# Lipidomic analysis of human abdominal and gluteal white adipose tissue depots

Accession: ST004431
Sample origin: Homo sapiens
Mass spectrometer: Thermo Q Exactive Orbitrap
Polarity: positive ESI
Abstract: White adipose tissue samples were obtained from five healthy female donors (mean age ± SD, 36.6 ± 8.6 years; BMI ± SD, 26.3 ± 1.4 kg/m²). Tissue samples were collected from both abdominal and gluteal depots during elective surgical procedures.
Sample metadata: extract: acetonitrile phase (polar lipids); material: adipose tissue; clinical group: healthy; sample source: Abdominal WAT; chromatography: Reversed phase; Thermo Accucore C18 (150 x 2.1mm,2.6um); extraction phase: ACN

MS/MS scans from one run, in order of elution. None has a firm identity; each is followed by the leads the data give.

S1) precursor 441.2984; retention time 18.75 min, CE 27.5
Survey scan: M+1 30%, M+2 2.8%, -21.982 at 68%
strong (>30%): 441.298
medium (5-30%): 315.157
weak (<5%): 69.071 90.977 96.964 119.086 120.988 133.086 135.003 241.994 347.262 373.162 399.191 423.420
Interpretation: Tentative composition C26H42NaO4+. A better scan would help confirm this.

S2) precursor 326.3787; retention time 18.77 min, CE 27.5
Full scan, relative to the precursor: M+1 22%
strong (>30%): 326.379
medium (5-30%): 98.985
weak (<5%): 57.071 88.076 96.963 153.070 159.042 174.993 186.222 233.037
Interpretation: Tentative composition C22H48N+.

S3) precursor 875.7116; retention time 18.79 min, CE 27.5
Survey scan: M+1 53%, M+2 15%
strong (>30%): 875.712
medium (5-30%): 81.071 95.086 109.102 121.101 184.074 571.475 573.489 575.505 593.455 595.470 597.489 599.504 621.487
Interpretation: Fragments with one fitting formula: 121.101 C9H13+, 109.102 C8H13+, 95.086 C7H11+, 81.071 C6H9+.

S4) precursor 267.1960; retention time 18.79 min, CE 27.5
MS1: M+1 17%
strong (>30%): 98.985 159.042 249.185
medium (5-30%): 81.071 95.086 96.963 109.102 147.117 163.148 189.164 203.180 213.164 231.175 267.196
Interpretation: Ion formula C16H27O3+; adduct and structure open.
Peaks:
  81.071: C6H9+ (C10H18O3 lost)
  95.086: C7H11+ (C9H16O3 lost)
  109.102: C8H13+ (C8H14O3 lost)
  147.117: C11H15+ (C5H12O3 lost)
  163.148: C12H19+ (C4H8O3 lost)
  189.164: C14H21+ (C2H6O3 lost)
  203.180: C15H23+ (CH2O2 + H2O lost)
  213.164: C16H21+ (3 H2O lost)
  231.175: C16H23O+ (2 H2O lost)
  249.185: C16H25O2+ (H2O lost)
  267.196: precursor

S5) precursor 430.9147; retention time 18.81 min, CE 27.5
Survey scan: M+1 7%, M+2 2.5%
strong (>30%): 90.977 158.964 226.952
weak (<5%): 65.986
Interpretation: Reads as salt cluster ion (C6H6O12Na7+).

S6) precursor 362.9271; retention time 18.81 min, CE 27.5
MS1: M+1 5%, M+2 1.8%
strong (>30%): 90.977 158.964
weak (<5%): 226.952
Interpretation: Reads as salt cluster ion (C5H5O10Na6+).

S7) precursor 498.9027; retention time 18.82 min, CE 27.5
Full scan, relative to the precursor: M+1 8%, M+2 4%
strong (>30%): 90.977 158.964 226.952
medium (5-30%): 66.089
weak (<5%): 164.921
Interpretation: Reads as salt cluster ion (C7H3O10F6Na6+).

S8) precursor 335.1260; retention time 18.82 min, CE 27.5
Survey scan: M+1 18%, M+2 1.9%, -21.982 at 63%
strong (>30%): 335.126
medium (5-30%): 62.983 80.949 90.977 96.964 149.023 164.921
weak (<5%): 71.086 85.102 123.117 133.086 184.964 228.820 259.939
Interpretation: Ion formula C19H20NaO4+; adduct and structure open. This ion alone may not settle the call.

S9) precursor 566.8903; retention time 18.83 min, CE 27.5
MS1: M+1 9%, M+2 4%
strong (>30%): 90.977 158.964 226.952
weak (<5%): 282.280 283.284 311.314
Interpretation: Reads as salt cluster ion (C8O8F12Na5+).

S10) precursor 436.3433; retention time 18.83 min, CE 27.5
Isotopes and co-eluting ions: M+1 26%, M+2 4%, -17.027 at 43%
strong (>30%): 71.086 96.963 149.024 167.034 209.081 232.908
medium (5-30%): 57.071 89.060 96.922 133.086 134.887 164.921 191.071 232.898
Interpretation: [M+NH4]+ of C26H42O4; a weak lead is Diisononyl phthalate, CC(C)CCCCCCOC(=O)c1ccccc1C(=O)OCCCCCCC(C)C or something close to it.
Peaks:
  57.071: C4H9+
  71.086: C5H11+
  149.024: C8H5O3+
  167.034: C8H7O4+
  191.071: C11H11O3+
  209.081: C11H13O4+
Structure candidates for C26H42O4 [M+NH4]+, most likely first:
  Diisononyl phthalate, CC(C)CCCCCCOC(=O)c1ccccc1C(=O)OCCCCCCC(C)C: 26%
  3-O-pentadecyl 1-O-propyl benzene-1,3-dicarboxylate, CCCCCCCCCCCCCCCOC(=O)c1cccc(C(=O)OCCC)c1: 3%
  Dinonyl phthalate, CCCCCCCCCOC(=O)c1ccccc1C(=O)OCCCCCCCCC: 3%
  Octyl decyl phthalate, CCCCCCCCCCOC(=O)c1ccccc1C(=O)OCCCCCCCC: 3%
  other: 65%

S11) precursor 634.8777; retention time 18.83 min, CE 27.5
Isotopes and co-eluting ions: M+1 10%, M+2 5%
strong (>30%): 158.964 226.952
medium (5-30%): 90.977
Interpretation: Likely inorganic or metal-containing ion.

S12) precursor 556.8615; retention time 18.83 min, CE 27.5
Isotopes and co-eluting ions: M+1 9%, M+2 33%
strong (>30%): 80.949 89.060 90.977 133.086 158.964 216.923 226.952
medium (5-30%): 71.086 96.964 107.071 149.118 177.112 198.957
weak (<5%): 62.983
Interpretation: Likely inorganic or metal-containing ion.

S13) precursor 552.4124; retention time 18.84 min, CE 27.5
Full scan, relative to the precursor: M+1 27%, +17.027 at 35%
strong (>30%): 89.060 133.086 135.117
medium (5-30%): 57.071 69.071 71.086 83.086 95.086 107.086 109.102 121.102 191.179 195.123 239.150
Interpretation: Tentative composition C28H58NO9+.
Peaks:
  57.071: C4H9+
  69.071: C5H9+
  71.086: C5H11+
  83.086: C6H11+
  89.060: C4H9O2+
  95.086: C7H11+
  107.086: C8H11+
  109.102: C8H13+
  121.102: C9H13+
  133.086: C6H13O3+
  135.117: C10H15+
  191.179: C14H23+
  195.123: C8H19O5+
  239.150: C10H23O6+

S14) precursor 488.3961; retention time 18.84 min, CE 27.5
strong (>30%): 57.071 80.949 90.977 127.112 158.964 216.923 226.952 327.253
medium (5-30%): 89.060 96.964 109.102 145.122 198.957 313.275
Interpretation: Ion formula C27H54NO6+; adduct and structure open. Much of the strong signal is not assigned to this ion. The spectrum may be mixed.

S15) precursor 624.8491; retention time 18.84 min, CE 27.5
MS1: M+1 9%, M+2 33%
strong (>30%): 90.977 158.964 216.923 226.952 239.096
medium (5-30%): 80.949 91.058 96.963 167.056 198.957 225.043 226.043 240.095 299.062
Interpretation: Likely inorganic or metal-containing ion.

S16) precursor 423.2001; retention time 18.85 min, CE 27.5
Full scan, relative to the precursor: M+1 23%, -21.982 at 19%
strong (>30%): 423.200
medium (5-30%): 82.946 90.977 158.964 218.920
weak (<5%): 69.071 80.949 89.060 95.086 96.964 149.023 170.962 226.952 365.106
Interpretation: Ion formula C20H32NaO8+; adduct and structure open. This ion alone may not settle the call.

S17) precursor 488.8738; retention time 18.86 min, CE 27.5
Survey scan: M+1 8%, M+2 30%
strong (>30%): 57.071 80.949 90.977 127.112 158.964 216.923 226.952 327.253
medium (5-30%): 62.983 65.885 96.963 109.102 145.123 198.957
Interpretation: Likely inorganic or metal-containing ion.

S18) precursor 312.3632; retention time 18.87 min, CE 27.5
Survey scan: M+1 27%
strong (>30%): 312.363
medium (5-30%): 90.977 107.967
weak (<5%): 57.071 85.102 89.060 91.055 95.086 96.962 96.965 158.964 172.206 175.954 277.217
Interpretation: Tentative composition C21H46N+. This spectrum alone may not be enough to confirm it.

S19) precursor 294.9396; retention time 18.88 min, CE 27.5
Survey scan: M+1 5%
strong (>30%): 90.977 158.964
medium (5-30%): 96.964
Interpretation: Likely inorganic or metal-containing ion.

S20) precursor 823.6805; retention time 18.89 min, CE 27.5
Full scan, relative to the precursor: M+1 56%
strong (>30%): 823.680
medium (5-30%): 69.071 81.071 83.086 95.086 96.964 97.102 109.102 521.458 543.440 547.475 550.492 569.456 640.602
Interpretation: Fragments with one fitting formula: 109.102 C8H13+, 97.102 C7H13+, 95.086 C7H11+, 83.086 C6H11+.

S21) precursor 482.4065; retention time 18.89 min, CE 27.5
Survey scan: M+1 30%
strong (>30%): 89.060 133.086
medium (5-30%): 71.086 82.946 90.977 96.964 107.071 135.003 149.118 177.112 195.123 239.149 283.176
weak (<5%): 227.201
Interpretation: Ion C25H56NO7+, likely [M+NH4]+ of C25H52O7; structure open. Likely class: Organooxygen compounds.
Peaks:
  71.086: C5H11+
  107.071: C4H11O3+
  149.118: C7H17O3+
  195.123: C8H19O5+
  227.201: C14H27O2+
  239.149: C10H23O6+
  283.176: C12H27O7+ (C13H29N lost)
Structure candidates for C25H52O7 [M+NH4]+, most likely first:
  CCCCCCCCCCCCCOCCOCCOCCOCCOCCOCCO: 24%
  CCCCCCCCCCCC(C)OCCOCCOCCOCCOCCOCCO (in silico): 8%
  other: 68%

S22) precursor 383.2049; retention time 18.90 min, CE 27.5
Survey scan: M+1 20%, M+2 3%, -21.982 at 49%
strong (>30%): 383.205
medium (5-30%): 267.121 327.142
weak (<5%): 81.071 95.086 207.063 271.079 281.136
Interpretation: Likely Tributyl citrate, CCCCOC(=O)CC(O)(CC(=O)OCCCC)C(=O)OCCCC (C18H32O7, [M+Na]+).
Peaks:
  81.071: C6H9+
  95.086: C7H11+
  207.063: C9H12NaO4+ (C9H20O3 lost)
  267.121: C12H20NaO5+ (C6H12O2 lost)
  271.079: C10H16NaO7+ (C8H16 lost)
  281.136: C13H22NaO5+ (C5H10O2 lost)
  327.142: C14H24NaO7+ (C4H8 lost)
  383.205: precursor
Structure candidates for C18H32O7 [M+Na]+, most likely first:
  Tributyl citrate, CCCCOC(=O)CC(O)(CC(=O)OCCCC)C(=O)OCCCC: 89%
  tris(2-methylpropyl) 2-hydroxypropane-1,2,3-tricarboxylate, CC(C)COC(=O)CC(O)(CC(=O)OCC(C)C)C(=O)OCC(C)C: 6%
  other: 5%

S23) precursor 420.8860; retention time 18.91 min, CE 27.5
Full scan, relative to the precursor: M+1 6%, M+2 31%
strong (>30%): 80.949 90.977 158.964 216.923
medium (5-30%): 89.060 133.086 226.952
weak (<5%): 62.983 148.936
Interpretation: Likely inorganic or metal-containing ion.

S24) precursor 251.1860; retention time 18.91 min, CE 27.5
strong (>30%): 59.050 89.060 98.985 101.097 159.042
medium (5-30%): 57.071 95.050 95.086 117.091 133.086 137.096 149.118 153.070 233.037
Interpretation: Ion C12H27O5+, likely [M+H]+ of C12H26O5; structure open. The spectrum may be mixed.
Peaks:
  57.071: C4H9+ (C8H18O5 lost)
  59.050: C3H7O+ (C9H20O4 lost)
  89.060: C4H9O2+ (C8H18O3 lost)
  95.050: C6H7O+ (C6H20O4 lost)
  95.086: C7H11+ (C5H16O5 lost)
  101.097: C6H13O+ (C6H14O4 lost)
  117.091: C6H13O2+ (C6H14O3 lost)
  133.086: C6H13O3+ (C6H14O2 lost)
  137.096: C9H13O+ (C3H14O4 lost)
  149.118: C7H17O3+ (C5H10O2 lost)

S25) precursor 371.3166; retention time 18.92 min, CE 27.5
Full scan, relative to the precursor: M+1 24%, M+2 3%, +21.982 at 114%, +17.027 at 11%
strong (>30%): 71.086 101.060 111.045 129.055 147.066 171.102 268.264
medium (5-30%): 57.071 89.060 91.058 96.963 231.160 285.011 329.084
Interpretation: Tentatively Di(2-ethylhexyl) adipate, CCCCC(CC)COC(=O)CCCCC(=O)OCC(CC)CCCC (C22H42O4, [M+H]+).
Peaks:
  57.071: C4H9+
  71.086: C5H11+
  101.060: C5H9O2+
  111.045: C6H7O2+
  129.055: C6H9O3+
  147.066: C6H11O4+
  171.102: C9H15O3+
  231.160: C12H23O4+ (C10H20 lost)
Structure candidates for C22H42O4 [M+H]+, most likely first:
  Di(2-ethylhexyl) adipate, CCCCC(CC)COC(=O)CCCCC(=O)OCC(CC)CCCC: 68%
  Dioctyl adipate, CCCCCCCCOC(=O)CCCCC(=O)OCCCCCCCC: 8%
  other: 24%

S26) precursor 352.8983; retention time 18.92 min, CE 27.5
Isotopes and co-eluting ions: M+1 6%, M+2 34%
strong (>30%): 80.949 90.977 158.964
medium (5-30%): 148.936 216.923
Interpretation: Likely inorganic or metal-containing ion.

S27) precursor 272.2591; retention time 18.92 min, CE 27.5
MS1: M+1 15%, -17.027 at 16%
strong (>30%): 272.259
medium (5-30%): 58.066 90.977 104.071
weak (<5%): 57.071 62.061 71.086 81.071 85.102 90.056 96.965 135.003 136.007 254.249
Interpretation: Likely 2-(Dodecyldimethylammonio)acetate, CCCCCCCCCCCC[N+](C)(C)CC(=O)[O-] or a close isomer (C16H33NO2, [M+H]+).
Peaks:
  57.071: C4H9+
  58.066: C3H8N+
  62.061: C2H8NO+
  71.086: C5H11+
  81.071: C6H9+ (C10H25NO2 lost)
  85.102: C6H13+ (C10H21NO2 lost)
  90.056: C3H8NO2+ (C13H26 lost)
  104.071: C4H10NO2+ (C12H24 lost)
  254.249: C16H32NO+ (H2O lost)
  272.259: precursor
Structure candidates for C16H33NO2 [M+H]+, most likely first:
  2-(Dodecyldimethylammonio)acetate, CCCCCCCCCCCC[N+](C)(C)CC(=O)[O-]: 72%
  other: 28%

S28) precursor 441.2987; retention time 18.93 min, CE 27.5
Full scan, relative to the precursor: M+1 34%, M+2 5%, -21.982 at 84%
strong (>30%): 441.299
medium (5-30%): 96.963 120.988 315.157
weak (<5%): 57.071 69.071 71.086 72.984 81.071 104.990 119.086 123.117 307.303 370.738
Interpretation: Ion C26H42NaO4+, likely [M+Na]+ of C26H42O4; structure open. This ion alone may not settle the call.
Peaks:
  57.071: C4H9+
  69.071: C5H9+
  71.086: C5H11+
  81.071: C6H9+
  119.086: C9H11+
  123.117: C9H15+
  315.157: C17H24NaO4+ (C9H18 lost)
  441.299: precursor

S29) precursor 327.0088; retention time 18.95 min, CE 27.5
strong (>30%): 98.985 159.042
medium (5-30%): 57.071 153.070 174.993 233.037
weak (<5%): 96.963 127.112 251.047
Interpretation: Tentative composition C9H19Cl3O4P+. The spectrum may be mixed.
